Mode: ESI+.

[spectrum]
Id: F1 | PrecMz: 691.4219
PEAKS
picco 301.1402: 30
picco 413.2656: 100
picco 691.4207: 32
Best ion formula, uncertain: C40H60NaO8+. Estimated probability 0.64. Observed at 11.0 min.
Fragment ions: m/z 301.1402 C16H22NaO4+; m/z 413.2656 C24H38NaO4+; m/z 691.4207 C40H60NaO8+ precursor

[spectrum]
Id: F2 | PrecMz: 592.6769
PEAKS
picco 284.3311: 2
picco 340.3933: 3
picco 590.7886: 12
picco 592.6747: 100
Best ion formula, uncertain: C41H86N+. Observed at 11.0 min.

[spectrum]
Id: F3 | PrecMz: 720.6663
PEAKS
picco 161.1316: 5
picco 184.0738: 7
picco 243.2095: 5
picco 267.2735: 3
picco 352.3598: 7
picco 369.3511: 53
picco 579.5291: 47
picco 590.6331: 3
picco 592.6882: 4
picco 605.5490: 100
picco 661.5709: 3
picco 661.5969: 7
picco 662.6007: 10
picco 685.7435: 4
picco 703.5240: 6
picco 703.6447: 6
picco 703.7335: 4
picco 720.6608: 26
The ion is C49H86NO2+. Class: Steroids and steroid derivatives. A better scan would help confirm this. Estimated probability 0.94. Observed at 11.1 min.
Fragment ions: m/z 161.1316 C12H17+; m/z 243.2095 C18H27+; m/z 369.3511 C27H45+; m/z 605.5490 C42H71NO+•; m/z 662.6007 C46H78O2+•; m/z 720.6608 C49H86NO2+ precursor

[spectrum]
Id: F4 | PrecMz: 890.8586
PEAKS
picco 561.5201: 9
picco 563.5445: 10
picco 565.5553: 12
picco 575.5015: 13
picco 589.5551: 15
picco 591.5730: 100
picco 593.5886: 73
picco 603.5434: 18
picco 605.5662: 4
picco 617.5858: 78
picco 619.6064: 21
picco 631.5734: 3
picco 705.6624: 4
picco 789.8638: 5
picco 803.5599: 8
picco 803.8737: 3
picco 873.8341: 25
Likely formula C57H108O5 ([M+NH4]+, ion C57H112NO5+). Estimated probability 0.85. Observed at 11.2 min.
Fragment ions: m/z 565.5553 C37H73O3+; m/z 589.5551 C39H73O3+; m/z 591.5730 C39H75O3+; m/z 593.5886 C39H77O3+; m/z 617.5858 C41H77O3+

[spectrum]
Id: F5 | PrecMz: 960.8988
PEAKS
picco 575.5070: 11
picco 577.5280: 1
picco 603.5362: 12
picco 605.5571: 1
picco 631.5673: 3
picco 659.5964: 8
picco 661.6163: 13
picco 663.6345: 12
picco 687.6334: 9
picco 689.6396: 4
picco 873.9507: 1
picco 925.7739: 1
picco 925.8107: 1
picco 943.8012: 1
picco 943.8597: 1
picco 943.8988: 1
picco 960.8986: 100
The ion is C61H118NO6+. A better scan would help confirm this. Observed at 11.3 min.

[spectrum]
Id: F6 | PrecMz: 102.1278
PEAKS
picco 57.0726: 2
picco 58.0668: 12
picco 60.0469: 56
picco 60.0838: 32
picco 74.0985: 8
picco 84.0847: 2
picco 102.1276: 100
Best ion formula, uncertain: C6H16N+. Observed at 11.4 min.

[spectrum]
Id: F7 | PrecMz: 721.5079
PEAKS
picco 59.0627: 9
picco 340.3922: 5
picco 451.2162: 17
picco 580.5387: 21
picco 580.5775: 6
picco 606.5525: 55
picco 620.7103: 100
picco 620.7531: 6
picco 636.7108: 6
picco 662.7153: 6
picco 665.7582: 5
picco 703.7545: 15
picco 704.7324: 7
Best ion formula, uncertain: C44H70N2O4P+. Another ion of the same compound would help confirm this. Observed at 11.4 min.

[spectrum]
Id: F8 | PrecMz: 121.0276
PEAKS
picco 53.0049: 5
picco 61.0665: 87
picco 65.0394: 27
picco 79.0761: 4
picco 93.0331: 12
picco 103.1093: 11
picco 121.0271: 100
Likely formula C7H4O2 ([M+H]+, ion C7H5O2+). Observed at 11.4 min.

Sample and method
Organism or sample type: Mus musculus
Strain: C57BL/6
Time: 24 weeks of age
Material: dorsal root ganglia
Treatment: high-fat diet plus streptozotocin, diet reversed to control
Project: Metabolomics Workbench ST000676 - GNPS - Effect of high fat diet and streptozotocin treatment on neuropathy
